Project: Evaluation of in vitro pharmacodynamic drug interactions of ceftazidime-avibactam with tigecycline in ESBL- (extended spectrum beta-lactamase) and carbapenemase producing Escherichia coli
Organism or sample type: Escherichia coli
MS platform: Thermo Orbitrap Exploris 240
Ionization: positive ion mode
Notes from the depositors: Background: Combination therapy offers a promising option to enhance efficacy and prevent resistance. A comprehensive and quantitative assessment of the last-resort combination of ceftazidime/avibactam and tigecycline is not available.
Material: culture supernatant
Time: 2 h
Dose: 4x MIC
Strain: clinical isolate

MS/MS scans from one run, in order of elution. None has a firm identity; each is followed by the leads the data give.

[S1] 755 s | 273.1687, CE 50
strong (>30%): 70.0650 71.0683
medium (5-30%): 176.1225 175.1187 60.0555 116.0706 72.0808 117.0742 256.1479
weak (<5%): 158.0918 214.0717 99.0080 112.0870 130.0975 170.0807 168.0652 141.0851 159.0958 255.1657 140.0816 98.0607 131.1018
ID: By mass alone: 72.0808 C4H10N+, 70.0650 C4H8N+. The spectrum may be mixed.

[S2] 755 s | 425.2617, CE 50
strong (>30%): 110.0711 [C5H8N3+]
medium (5-30%): 175.1191 [C6H15N4O2+] 70.0650 [C4H8N+] 223.1555 [C11H19N4O+] 178.1340 [C10H16N3+] 425.2642 [precursor] 86.0965 [C5H12N+] 83.0602 [C4H7N2+] 158.0925 [C6H12N3O2+] 251.1523 95.0604 [C5H7N2+] 93.0449 [C5H5N2+] 84.0807 [C5H10N+]
weak (<5%): 116.0703 [C5H10NO2+] 365.1785 86.0901 52.9286
ID: [M+H]+ of C18H32N8O4; a weak lead is CC(C)CC(NC(=O)C(N)Cc1cnc[nH]1)C(=O)NC(CCCN=C(N)N)C(=O)O or something close to it. Class: Polypeptides. Estimated probability 0.53.
Structure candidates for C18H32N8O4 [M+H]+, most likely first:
CC(C)CC(NC(=O)C(N)Cc1cnc[nH]1)C(=O)NC(CCCN=C(N)N)C(=O)O 17%
histidylisoleucylarginine, CCC(C)C(NC(=O)C(N)Cc1cnc[nH]1)C(=O)NC(CCCN=C(N)N)C(=O)O 11%
none of these 72%

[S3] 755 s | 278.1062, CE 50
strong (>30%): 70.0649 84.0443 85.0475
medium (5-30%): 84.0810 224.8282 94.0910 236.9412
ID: Likely .gamma.-Glutamyl-L-glutamic Acid, NC(CCC(=O)NC(CCC(=O)O)C(=O)O)C(=O)O (C10H16N2O7, [M+H]+). What was isolated is the M+1 isotope of that ion. Estimated probability 0.77.

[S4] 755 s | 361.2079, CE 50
strong (>30%): 84.0806 [C5H10N+] 129.1021 [C6H13N2O+] 85.0838
medium (5-30%): 130.1059 72.0805 [C4H10N+] 70.0652 [C4H8N+] 56.0495 [C3H6N+] 184.1519
weak (<5%): 85.0775 101.1077 [C5H13N2+] 73.0843 102.1104 138.0738 93.8737
ID: [M+H]+ of C15H28N4O6; a weak lead is Lys-Val-Asp, CC(C)C(NC(=O)C(N)CCCCN)C(=O)NC(CC(=O)O)C(=O)O or something close to it. Estimated probability 0.51.
Structure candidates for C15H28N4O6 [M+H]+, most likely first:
Lys-Val-Asp, CC(C)C(NC(=O)C(N)CCCCN)C(=O)NC(CC(=O)O)C(=O)O 18%
none of these 82%

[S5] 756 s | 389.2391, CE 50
strong (>30%): 84.0807 [C5H10N+] 129.1021 [C6H13N2O+] 86.0963 [C5H12N+]
medium (5-30%): 276.1552 [C11H22N3O5+] 130.0861 [C6H12NO2+] 147.1127 [C6H15N2O2+] 258.1444 [C11H20N3O4+] 69.0698 [C5H9+] 84.0444 [C4H6NO+]
weak (<5%): 215.1388 [C10H19N2O3+] 102.0548 259.1280 101.1071 56.0494 240.1344
ID: [M+H]+ of C17H32N4O6; a weak lead is Lys-Ile-Glu, CCC(C)C(NC(=O)C(N)CCCCN)C(=O)NC(CCC(=O)O)C(=O)O or something close to it. Class: Polypeptides. Estimated probability 0.51.
Structure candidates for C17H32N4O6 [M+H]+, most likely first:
Lys-Ile-Glu, CCC(C)C(NC(=O)C(N)CCCCN)C(=O)NC(CCC(=O)O)C(=O)O 30%
Lys-Leu-Glu, CC(C)CC(NC(=O)C(N)CCCCN)C(=O)NC(CCC(=O)O)C(=O)O 11%
none of these 59%

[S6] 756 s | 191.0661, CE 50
strong (>30%): 74.0234 [C2H4NO2+] 70.0286 [C3H4NO+] 76.0394 [C2H6NO2+]
medium (5-30%): 145.0597 [C5H9N2O3+ (CH2O2 lost)] 69.8825 172.0637 44.0494 [C2H6N+]
ID: [M+H]+ of C6H10N2O5; best candidate, uncertain: H-ASP(GLY-OH)-OH, NC(CC(=O)NCC(=O)O)C(=O)O. Class: Carboxylic acids and derivatives. Estimated probability 0.57.
Structure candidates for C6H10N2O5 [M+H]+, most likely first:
H-ASP(GLY-OH)-OH, NC(CC(=O)NCC(=O)O)C(=O)O 57%
NC(CC(=O)O)C(=O)NCC(=O)O 8%
none of these 35%

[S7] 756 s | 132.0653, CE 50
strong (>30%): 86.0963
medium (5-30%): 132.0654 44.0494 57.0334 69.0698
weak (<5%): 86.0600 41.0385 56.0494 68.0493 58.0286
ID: The ion is C5H10NO3+. Some main peaks are unassigned, so the spectrum may be mixed. The spectrum may be mixed.

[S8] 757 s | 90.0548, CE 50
strong (>30%): 44.0494 [C2H6N+ (CH2O2 lost)]
weak (<5%): 90.0549 [precursor] 72.0807
ID: [M+H]+ of C3H7NO2; best candidate, uncertain: Alanine, CC(N)C(=O)O. Class: Carboxylic acids and derivatives. Estimated probability 0.51.
Structure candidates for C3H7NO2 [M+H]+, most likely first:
Alanine, CC(N)C(=O)O 51%
Sarcosine, CNCC(=O)O 13%
none of these 36%

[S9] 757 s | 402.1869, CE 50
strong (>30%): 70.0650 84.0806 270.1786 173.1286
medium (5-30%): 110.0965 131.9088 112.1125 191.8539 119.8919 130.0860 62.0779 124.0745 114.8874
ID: By mass alone: 173.1286 C8H17N2O2+, 130.0860 C6H12NO2+, 110.0965 C7H12N+, 84.0806 C5H10N+, 70.0650 C4H8N+.

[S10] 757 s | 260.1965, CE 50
strong (>30%): 84.0807 [C5H10N+] 86.0963 [C5H12N+]
medium (5-30%): 84.0443 [C4H6NO+] 130.0859 [C6H12NO2+] 147.1129 [C6H15N2O2+] 85.0477 129.1021 [C6H13N2O+] 56.0494 [C3H6N+]
weak (<5%): 260.1959 [precursor] 179.1130 130.0501 67.0545 138.9822 139.8278 194.2110
ID: [M+H]+ of C12H25N3O3; a weak lead is H-Lys-Leu-OH, CC(C)CC(NC(=O)C(N)CCCCN)C(=O)O or something close to it. Class: Carboxylic acids and derivatives. Estimated probability 0.55.
Structure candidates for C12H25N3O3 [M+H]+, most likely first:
H-Lys-Leu-OH, CC(C)CC(NC(=O)C(N)CCCCN)C(=O)O 55%
Lysyl-Isoleucine, CCC(C)C(NC(=O)C(N)CCCCN)C(=O)O 4%
none of these 41%

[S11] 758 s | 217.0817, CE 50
strong (>30%): 84.0443 [C4H6NO+] 106.0498 [C3H8NO3+] 60.0443 [C2H6NO+] 72.0807 [C4H10N+]
medium (5-30%): 88.0393 [C3H6NO2+] 126.0545 [C6H8NO2+ (C2H5NO3 lost)] 70.0651 [C4H8N+] 56.0494 [C3H6N+] 70.0289 [C3H4NO+]
weak (<5%): 55.0543 [C4H7+] 116.0341 [C4H6NO3+] 98.0602 171.0762 58.0649
ID: [M+H]+ of C8H12N2O5; a weak lead is O=C1CCC(C(=O)NC(CO)C(=O)O)N1 or something close to it. Class: Carboxylic acids and derivatives. Estimated probability 0.51.
Structure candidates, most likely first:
O=C1CCC(C(=O)NC(CO)C(=O)O)N1 as [M+H]+ 46%
H-glu-ser-oh, NC(CCC(=O)O)C(=O)NC(CO)C(=O)O as [M+H-H2O]+ 9%
none of these 45%

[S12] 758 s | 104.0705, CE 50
strong (>30%): 56.0494 [C3H6N+ (CH4O2 lost)] 61.0106
medium (5-30%): 58.0650 [C3H8N+ (CH2O2 lost)] 104.0702 [precursor] 87.0437 [C4H7O2+ (NH3 lost)] 74.0600 [C3H8NO+ (CH2O lost)] 57.0336 [C3H5O+ (CH5NO lost)]
weak (<5%): 86.0601 [C4H8NO+ (H2O lost)] 69.0331 45.0335 43.0178 46.0260
ID: Likely formula C4H9NO2 ([M+H]+, ion C4H10NO2+). Estimated probability 0.86.
Structure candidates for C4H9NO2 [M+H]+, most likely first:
(3-aminooxetan-3-yl)methanol, NC1(CO)COC1 11%
none of these 89%

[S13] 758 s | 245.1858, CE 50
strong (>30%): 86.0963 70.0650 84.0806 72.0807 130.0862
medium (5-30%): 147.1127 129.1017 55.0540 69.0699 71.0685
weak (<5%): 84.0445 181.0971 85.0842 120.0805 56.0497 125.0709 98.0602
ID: By mass alone: 147.1127 C6H15N2O2+, 130.0862 C6H12NO2+, 129.1017 C6H13N2O+, 86.0963 C5H12N+, 84.0806 C5H10N+, 72.0807 C4H10N+, 70.0650 C4H8N+, 69.0699 C5H9+, 55.0540 C4H7+. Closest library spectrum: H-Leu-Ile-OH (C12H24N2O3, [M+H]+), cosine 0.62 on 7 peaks; too weak to name it.

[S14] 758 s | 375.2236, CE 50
strong (>30%): 84.0807 [C5H10N+] 86.0963 [C5H12N+] 130.0862 [C6H12NO2+] 129.1021 [C6H13N2O+]
medium (5-30%): 147.1128 [C6H15N2O2+] 262.1388 [C10H20N3O5+] 86.0600 [C4H8NO+] 69.0697 [C5H9+] 70.0651 [C4H8N+] 189.0878 201.1240 [C9H17N2O3+] 245.1123 [C10H17N2O5+]
weak (<5%): 226.1190 [C10H16N3O3+] 88.0391 [C3H6NO2+] 375.2235 [precursor] 56.0495 [C3H6N+] 72.0804 84.0441 102.0557 141.0364 262.1644
ID: Likely formula C16H30N4O6 ([M+H]+, ion C16H31N4O6+). Estimated probability 0.99.
Structure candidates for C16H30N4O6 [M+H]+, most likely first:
isoleucylaspartyllysine, CCC(C)C(N)C(=O)NC(CC(=O)O)C(=O)NC(CCCCN)C(=O)O 24%
leucylaspartyllysine, CC(C)CC(N)C(=O)NC(CC(=O)O)C(=O)NC(CCCCN)C(=O)O 7%
none of these 69%

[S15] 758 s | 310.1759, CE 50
strong (>30%): 84.0806 [C5H10N+] 136.0756 [C8H10NO+] 130.0861 [C6H12NO2+]
medium (5-30%): 91.0542 [C7H7+] 147.1129 [C6H15N2O2+] 119.0490 [C8H7O+] 129.1020 [C6H13N2O+]
weak (<5%): 310.1769 [precursor]
ID: [M+H]+ of C15H23N3O4; probably tyrosyllysine, NCCCCC(NC(=O)C(N)Cc1ccc(O)cc1)C(=O)O or a near isomer. Class: Carboxylic acids and derivatives. Estimated probability 0.73.
Structure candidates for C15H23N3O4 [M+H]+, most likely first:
tyrosyllysine, NCCCCC(NC(=O)C(N)Cc1ccc(O)cc1)C(=O)O 73%
none of these 27%
